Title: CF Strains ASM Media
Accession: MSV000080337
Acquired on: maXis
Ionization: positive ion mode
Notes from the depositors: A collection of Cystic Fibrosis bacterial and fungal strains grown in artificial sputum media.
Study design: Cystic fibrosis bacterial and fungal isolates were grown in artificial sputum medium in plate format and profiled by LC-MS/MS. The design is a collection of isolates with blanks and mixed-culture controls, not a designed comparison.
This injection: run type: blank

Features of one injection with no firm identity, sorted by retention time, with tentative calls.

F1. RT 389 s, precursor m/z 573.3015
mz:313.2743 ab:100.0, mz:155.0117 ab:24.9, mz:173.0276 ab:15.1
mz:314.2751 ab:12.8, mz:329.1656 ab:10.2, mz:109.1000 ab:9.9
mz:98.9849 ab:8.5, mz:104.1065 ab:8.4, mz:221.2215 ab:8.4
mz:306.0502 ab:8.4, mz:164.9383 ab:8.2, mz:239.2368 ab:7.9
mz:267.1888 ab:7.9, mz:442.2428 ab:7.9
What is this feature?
A weak lead: LPI 16:0, C25H49O12P, [M+H]+. Estimated probability 0.65.
Fragment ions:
- 98.9849 H4O4P+
- 109.1000 C8H13+
- 239.2368 C16H31O+
- 313.2743 C19H37O3+

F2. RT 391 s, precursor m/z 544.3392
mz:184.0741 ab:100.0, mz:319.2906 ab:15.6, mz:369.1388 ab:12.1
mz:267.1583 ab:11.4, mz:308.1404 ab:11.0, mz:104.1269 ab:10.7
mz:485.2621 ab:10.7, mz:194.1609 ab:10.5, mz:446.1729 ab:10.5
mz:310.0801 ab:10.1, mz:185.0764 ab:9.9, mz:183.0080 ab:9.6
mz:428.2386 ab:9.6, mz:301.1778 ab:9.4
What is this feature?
C28H51NO7P+; most likely C28H50NO7P as [M+H]+. No structure assigned. Likely class: Glycerophospholipids. Estimated probability 0.78.
Fragment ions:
- 184.0741 C5H15NO4P+
- 267.1583 C15H23O4+
- 301.1778 C12H30O6P+
- 428.2386 C25H35NO3P+ loss of C3H16O4

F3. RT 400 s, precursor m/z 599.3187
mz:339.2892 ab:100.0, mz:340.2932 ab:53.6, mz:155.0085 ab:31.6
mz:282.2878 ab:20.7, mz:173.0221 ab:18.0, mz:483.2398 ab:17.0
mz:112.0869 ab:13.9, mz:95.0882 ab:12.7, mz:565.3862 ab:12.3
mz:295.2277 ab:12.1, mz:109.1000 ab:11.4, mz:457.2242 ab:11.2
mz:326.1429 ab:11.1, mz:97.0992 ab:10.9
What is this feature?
Probably LPI 18:1, C27H51O12P, as [M+H]+.

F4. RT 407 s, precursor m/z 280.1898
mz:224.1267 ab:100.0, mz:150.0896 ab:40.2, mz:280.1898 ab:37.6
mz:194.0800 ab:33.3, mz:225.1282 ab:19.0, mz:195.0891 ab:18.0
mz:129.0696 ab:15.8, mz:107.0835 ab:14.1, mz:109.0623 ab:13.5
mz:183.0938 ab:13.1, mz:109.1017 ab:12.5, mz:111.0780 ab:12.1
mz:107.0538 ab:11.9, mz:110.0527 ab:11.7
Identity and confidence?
Composition C16H26NO3+; not identified further.

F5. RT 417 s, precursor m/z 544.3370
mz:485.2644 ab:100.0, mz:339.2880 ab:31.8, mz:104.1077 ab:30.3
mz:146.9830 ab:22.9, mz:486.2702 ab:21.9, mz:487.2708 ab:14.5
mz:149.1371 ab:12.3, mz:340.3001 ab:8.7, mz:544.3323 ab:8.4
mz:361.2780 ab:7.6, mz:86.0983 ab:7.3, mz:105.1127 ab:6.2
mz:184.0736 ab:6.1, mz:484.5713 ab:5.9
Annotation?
Tentative composition C26H52NNaO7P+. Likely class: Glycerophospholipids. Estimated probability 0.58.
Fragment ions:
- 104.1077 C5H14NO+
- 485.2644 C23H43NaO7P+ loss of C3H9N
- 544.3323 C26H52NNaO7P+ (precursor)

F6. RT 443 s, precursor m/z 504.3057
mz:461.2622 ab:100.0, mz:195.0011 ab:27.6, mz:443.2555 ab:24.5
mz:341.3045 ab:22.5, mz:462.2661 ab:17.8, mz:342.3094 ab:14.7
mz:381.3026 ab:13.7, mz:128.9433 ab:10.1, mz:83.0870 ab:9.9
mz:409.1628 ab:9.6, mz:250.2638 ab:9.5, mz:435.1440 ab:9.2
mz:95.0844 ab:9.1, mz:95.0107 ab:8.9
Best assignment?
A weak lead: LPE 18:0, C23H48NO7P, [M+Na]+. Estimated probability 0.50.
Fragment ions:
- 95.0107 C3H4NaO2+
- 341.3045 C21H41O3+ loss of C2H7NNaO4P
- 443.2555 C21H41NaO6P+ loss of C2H7NO
- 461.2622 C21H43NaO7P+ loss of C2H5N

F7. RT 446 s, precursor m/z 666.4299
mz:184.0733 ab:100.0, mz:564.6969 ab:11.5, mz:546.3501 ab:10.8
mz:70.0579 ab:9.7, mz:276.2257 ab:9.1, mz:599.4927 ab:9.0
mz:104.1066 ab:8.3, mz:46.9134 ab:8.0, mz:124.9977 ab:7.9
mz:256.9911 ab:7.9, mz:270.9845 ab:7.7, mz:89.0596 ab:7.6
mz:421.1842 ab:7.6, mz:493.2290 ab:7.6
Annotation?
C33H65NO10P+; most likely C33H64NO10P as [M+H]+. No structure assigned. This scan alone may not settle the call. Estimated probability 0.73.
Fragment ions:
- 89.0596 C4H9O2+
- 104.1066 C5H14NO+
- 184.0733 C5H15NO4P+
- 270.9845 C6H8O10P+

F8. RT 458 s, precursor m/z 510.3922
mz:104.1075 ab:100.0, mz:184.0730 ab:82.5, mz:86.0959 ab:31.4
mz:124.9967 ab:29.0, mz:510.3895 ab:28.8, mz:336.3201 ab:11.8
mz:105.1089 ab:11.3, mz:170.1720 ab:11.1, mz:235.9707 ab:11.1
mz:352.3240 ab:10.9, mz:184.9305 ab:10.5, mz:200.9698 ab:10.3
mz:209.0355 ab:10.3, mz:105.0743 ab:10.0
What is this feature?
A weak lead: LPC O-18:0, C26H56NO6P, [M+H]+. Estimated probability 0.58.
Fragment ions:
- 86.0959 C5H12N+
- 104.1075 C5H14NO+
- 184.0730 C5H15NO4P+
- 510.3895 C26H57NO6P+ (precursor)

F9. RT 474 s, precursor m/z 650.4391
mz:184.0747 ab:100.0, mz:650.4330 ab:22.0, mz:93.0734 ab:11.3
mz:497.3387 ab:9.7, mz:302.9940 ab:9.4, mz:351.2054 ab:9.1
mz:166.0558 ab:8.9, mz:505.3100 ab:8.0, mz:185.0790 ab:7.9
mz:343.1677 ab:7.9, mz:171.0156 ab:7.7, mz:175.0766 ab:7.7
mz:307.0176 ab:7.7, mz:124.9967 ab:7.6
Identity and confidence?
Probably PC 25:1;O, C33H64NO9P, as [M+H]+. Estimated probability 0.75.
Fragment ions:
- 175.0766 C11H11O2+
- 650.4330 C33H65NO9P+ (precursor)

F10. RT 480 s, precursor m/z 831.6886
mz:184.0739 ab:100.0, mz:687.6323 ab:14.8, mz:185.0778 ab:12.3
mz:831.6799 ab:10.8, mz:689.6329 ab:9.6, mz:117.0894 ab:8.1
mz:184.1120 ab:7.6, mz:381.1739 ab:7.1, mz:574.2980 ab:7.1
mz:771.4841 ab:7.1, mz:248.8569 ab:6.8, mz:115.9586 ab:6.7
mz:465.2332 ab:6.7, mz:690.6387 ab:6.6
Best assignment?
Tentative composition C47H96N2O7P+. This scan alone may not settle the call. Estimated probability 0.72.
Fragment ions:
- 184.0739 C5H15NO4P+
- 184.1120 C13H14N+
- 690.6387 C44H84NO4+ loss of C3H12NO3P

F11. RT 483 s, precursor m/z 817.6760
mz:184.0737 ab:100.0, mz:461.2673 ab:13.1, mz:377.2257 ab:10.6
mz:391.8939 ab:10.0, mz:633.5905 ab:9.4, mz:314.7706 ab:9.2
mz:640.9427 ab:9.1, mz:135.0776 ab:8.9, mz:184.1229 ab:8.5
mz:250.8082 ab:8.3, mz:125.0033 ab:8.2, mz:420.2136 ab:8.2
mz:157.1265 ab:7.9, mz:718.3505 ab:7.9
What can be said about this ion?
Tentative composition C46H94N2O7P+. This scan alone may not settle the call. Estimated probability 0.72.
Fragment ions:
- 135.0776 C4H11N2O3+
- 184.0737 C5H15NO4P+

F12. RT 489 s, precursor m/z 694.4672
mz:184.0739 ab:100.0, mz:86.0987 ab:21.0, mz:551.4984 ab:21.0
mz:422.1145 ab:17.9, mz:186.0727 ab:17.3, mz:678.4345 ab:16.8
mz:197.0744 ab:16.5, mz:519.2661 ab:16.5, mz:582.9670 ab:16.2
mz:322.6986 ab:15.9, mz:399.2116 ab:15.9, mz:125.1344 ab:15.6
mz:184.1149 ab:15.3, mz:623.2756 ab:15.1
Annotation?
Tentative composition C35H69NO10P+.

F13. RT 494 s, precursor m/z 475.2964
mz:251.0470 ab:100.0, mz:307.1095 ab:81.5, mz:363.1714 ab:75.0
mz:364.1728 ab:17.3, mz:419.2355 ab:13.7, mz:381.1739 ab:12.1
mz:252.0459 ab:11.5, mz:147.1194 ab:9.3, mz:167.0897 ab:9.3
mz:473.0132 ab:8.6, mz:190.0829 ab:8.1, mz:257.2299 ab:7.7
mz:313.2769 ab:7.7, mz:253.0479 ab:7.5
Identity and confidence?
Tentative composition C28H44O4P+. This scan alone may not settle the call. Estimated probability 0.88.
Structure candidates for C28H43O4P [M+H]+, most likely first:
- 0.16 CC(C)(C)CC(C)(C)c1ccc(OP(=O)(O)Oc2ccc(C(C)(C)CC(C)(C)C)cc2)cc1
- 0.10 bis(4-tert-butylphenyl) 2-ethylhexyl phosphate, CCCCC(CC)COP(=O)(Oc1ccc(C(C)(C)C)cc1)Oc1ccc(C(C)(C)C)cc1
- 0.05 bis(2,4-ditert-butylphenyl) hydrogen phosphate, CC(C)(C)c1ccc(OP(=O)(O)Oc2ccc(C(C)(C)C)cc2C(C)(C)C)c(C(C)(C)C)c1
- 0.03 bis(4-octylphenyl) hydrogen phosphate, CCCCCCCCc1ccc(OP(=O)(O)Oc2ccc(CCCCCCCC)cc2)cc1
- 0.66 other
Fragment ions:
- 251.0470 C12H12O4P+
- 307.1095 C16H20O4P+ loss of C12H24
- 363.1714 C20H28O4P+ loss of C8H16
- 419.2355 C24H36O4P+ loss of C4H8

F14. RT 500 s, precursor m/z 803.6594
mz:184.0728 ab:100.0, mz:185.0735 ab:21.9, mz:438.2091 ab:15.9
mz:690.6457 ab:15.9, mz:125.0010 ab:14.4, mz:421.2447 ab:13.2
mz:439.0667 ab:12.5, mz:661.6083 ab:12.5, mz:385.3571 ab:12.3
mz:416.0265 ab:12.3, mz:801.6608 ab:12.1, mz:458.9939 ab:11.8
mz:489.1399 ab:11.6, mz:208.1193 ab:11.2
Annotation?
Tentative composition C45H92N2O7P+. This scan alone may not settle the call. Estimated probability 0.74.
Fragment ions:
- 125.0010 C2H6O4P+
- 184.0728 C5H15NO4P+
- 421.2447 C19H38N2O6P+
- 690.6457 C44H84NO4+ loss of CH8NO3P

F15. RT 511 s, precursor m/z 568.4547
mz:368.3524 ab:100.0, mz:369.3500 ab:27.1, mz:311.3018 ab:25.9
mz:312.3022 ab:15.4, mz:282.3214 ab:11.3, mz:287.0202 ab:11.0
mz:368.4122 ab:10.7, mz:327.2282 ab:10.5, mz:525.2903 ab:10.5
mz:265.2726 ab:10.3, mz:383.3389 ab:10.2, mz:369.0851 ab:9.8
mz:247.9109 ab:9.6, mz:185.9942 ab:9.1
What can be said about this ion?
C33H62NO6+; most likely C33H61NO6 as [M+H]+. No structure assigned. This scan alone may not settle the call. Estimated probability 0.82.
Structure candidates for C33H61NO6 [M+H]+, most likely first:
- 0.18 CCCCCCCCCCCCCCCCCC(=O)OCCN1C(C)(C)CC(OC(=O)CCC(=O)O)CC1(C)C (in silico)
- 0.82 other
Fragment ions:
- 368.3524 C23H46NO2+

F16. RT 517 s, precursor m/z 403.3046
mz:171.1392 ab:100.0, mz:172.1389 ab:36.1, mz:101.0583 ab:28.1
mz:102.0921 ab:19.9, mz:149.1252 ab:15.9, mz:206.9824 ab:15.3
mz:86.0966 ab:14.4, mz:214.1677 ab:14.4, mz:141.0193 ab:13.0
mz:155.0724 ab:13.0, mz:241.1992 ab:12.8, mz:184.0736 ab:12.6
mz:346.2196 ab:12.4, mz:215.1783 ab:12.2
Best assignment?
Small ions: 171.1392 C10H19O2+, 86.0966 C5H12N+. No formula scored well. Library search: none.

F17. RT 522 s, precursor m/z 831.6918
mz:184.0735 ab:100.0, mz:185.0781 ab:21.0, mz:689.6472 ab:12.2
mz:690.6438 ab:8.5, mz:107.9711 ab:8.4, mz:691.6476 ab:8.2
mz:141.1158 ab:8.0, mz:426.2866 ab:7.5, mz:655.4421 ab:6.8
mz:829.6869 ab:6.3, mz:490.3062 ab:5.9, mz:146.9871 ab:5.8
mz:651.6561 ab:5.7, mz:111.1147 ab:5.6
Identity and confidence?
A weak lead: SM 42:1;O3, C47H95N2O7P, [M+H]+. This scan alone may not settle the call. Estimated probability 0.65.
Fragment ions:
- 184.0735 C5H15NO4P+

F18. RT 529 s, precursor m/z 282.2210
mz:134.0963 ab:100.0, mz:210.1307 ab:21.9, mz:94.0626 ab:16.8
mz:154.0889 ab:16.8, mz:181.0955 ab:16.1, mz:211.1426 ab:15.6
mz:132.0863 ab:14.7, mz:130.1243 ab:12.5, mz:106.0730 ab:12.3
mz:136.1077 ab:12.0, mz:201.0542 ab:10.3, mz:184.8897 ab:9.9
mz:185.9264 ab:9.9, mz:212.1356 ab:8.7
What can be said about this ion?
Tentatively DBDPA, CC(C)(C)c1ccc(Nc2ccc(C(C)(C)C)cc2)cc1 (C20H27N, [M+H]+). Some main peaks are unassigned, so the spectrum may be mixed.

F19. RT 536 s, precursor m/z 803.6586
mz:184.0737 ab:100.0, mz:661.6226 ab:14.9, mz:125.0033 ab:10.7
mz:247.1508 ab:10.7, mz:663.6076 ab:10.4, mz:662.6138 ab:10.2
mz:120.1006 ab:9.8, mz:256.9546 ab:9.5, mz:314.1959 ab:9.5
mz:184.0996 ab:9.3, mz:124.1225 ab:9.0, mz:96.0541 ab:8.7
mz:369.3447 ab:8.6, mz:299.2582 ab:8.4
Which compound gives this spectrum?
Composition C45H92N2O7P+; not identified further. This scan alone may not settle the call. Estimated probability 0.93.
Fragment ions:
- 120.1006 C5H14NO2+
- 184.0737 C5H15NO4P+
- 299.2582 C18H35O3+
- 369.3447 C22H45N2O2+

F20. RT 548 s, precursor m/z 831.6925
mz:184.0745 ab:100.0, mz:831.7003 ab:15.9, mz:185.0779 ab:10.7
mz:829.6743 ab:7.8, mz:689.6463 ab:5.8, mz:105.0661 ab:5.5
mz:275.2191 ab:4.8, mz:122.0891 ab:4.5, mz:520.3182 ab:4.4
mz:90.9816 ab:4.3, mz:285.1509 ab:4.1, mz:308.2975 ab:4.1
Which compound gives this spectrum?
Tentative composition C47H96N2O7P+. Estimated probability 0.58.
Fragment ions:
- 105.0661 C3H9N2O2+
- 308.2975 C20H38NO+
- 831.7003 C47H96N2O7P+ (precursor)

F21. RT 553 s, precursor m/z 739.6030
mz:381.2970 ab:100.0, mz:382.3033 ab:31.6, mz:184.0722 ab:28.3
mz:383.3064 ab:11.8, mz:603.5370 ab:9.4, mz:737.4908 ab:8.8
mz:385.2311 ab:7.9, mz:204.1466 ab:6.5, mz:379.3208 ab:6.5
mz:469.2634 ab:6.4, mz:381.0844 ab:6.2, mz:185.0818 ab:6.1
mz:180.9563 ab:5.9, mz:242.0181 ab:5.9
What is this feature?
Tentative composition C42H84NaO8+. This scan alone may not settle the call. Estimated probability 0.80.
Fragment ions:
- 185.0818 C9H13O4+

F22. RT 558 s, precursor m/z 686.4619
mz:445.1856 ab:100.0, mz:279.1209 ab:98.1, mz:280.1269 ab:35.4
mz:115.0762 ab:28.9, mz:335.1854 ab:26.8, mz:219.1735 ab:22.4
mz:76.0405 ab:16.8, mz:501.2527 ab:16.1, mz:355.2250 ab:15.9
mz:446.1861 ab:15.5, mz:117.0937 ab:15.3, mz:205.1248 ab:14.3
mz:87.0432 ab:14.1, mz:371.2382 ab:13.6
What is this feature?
C40H64NO8+; most likely C40H60O8 as [M+NH4]+. No structure assigned. Likely class: Benzene and substituted derivatives. This scan alone may not settle the call. Estimated probability 0.84.
Fragment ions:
- 87.0432 C4H7O2+
- 115.0762 C6H11O2+
- 219.1735 C15H23O+
- 279.1209 C15H19O5+
- 335.1854 C19H27O5+
- 355.2250 C23H31O3+
- 371.2382 C27H31O+
- 445.1856 C24H29O8+
- 501.2527 C28H37O8+ loss of C12H27N

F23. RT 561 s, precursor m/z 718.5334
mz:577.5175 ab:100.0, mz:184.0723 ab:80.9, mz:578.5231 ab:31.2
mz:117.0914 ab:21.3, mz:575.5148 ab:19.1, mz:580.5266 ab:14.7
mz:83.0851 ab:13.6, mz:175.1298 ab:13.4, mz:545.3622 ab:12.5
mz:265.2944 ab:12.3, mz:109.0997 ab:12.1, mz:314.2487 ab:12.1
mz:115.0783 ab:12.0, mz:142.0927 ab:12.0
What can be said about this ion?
Tentative composition C39H77NO8P+. Likely class: Glycerophospholipids. Estimated probability 0.75.
Fragment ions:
- 83.0851 C6H11+
- 117.0914 C6H13O2+
- 184.0723 C5H15NO4P+
- 314.2487 C21H32NO+
- 545.3622 C29H54O7P+ loss of C10H23NO
- 575.5148 C34H72O4P+ loss of C5H5NO4
- 577.5175 C37H69O4+ loss of C2H8NO4P

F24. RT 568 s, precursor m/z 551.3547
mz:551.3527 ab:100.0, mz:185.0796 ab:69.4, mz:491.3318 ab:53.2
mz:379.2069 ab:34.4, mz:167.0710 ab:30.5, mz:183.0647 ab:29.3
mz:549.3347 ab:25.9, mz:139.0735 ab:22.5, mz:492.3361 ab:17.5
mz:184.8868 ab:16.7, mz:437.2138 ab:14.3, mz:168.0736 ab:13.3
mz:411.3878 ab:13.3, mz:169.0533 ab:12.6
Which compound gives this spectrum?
C29H52NaO8+; most likely C29H52O8 as [M+Na]+. No structure assigned. This scan alone may not settle the call. Estimated probability 0.79.
Fragment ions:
- 139.0735 C6H12NaO2+
- 167.0710 C9H11O3+
- 183.0647 C9H11O4+
- 379.2069 C19H32NaO6+ loss of C10H20O2
- 437.2138 C21H34NaO8+ loss of C8H18
- 491.3318 C27H48NaO6+ loss of C2H4O2
- 551.3527 C29H52NaO8+ (precursor)

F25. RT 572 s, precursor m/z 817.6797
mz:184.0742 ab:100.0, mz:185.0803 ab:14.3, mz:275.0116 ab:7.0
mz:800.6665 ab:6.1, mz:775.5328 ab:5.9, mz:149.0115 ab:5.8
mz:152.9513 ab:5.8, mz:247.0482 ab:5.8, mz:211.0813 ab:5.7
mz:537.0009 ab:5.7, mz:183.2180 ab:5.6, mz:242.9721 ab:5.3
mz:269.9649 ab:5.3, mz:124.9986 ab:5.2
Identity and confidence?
Tentative composition C46H94N2O7P+. Estimated probability 0.80.
Fragment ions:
- 149.0115 C3H6N2O3P+

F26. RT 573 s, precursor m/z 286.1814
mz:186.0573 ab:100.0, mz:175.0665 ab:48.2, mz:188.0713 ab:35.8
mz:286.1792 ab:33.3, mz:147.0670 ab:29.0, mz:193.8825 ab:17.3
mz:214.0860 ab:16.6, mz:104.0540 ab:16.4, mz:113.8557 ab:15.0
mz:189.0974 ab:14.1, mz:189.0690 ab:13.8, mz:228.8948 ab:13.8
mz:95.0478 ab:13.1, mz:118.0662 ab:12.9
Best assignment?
Composition C18H24NO2+; not identified further. This scan alone may not settle the call. Some main peaks are unassigned, so the spectrum may be mixed.

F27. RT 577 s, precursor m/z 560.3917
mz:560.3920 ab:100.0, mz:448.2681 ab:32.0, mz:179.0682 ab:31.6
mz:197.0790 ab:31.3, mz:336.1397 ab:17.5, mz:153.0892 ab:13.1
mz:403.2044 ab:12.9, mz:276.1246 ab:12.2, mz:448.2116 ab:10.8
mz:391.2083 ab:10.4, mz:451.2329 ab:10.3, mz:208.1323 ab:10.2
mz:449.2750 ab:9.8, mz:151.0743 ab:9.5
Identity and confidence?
C31H55NNaO6+; most likely C31H55NO6 as [M+Na]+. No structure assigned. This scan alone may not settle the call. Estimated probability 0.73.
Fragment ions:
- 153.0892 C7H14NaO2+
- 179.0682 C8H12NaO3+
- 197.0790 C8H14NaO4+
- 276.1246 C15H18NO4+
- 336.1397 C15H23NNaO6+
- 391.2083 C20H32NaO6+ loss of C11H23N
- 448.2681 C23H39NNaO6+ loss of C8H16
- 560.3920 C31H55NNaO6+ (precursor)

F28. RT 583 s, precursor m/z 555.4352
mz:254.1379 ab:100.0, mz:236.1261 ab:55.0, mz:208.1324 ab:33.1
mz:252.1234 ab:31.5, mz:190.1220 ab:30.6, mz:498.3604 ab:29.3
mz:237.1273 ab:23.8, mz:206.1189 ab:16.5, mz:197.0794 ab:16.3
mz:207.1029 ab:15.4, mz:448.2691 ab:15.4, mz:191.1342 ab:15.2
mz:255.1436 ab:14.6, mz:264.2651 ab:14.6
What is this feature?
Tentative composition C31H59N2O6+. Another ion of the same compound would help confirm this. Estimated probability 0.60.
Fragment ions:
- 190.1220 C12H16NO+
- 197.0794 C10H13O4+
- 206.1189 C12H16NO2+
- 207.1029 C12H15O3+
- 208.1324 C12H18NO2+
- 252.1234 C13H18NO4+
- 254.1379 C13H20NO4+

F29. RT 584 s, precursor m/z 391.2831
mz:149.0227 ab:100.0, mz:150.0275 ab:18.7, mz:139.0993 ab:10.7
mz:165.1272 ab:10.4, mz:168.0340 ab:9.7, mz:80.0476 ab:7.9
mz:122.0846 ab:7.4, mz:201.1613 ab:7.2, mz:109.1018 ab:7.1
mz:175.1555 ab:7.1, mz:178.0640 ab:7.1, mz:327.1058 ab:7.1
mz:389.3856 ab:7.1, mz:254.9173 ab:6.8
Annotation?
Tentative composition C24H39O4+. Likely class: Benzene and substituted derivatives. Estimated probability 0.54.
Fragment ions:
- 109.1018 C8H13+
- 149.0227 C8H5O3+
- 165.1272 C11H17O+
